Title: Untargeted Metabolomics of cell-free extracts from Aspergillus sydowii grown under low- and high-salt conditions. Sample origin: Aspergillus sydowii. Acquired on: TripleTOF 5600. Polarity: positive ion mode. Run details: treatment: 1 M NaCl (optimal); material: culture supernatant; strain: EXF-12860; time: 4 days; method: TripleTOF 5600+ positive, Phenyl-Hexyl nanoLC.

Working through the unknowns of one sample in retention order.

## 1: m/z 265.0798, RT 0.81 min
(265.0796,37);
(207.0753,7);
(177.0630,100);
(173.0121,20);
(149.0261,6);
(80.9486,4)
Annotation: Ranked ion formulas (unconfirmed): C12H13N2O5+ (85% of fragment height). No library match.

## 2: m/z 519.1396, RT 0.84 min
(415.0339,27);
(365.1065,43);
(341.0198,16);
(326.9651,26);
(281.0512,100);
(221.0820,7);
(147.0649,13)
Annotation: Reads as siloxane background ion. Estimated probability 0.95.

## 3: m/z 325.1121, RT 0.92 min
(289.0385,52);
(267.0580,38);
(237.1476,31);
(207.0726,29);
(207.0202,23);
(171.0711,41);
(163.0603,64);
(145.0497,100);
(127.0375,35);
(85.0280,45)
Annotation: Neutral losses: C6H10O5 to 163.0603, C6H12O6 to 145.0497. Fragments: 163.0603 C6H11O5+, 145.0497 C6H9O4+, 127.0375 C6H7O3+, 85.0280 C4H5O2+. Composition C12H21O10+; not identified further.
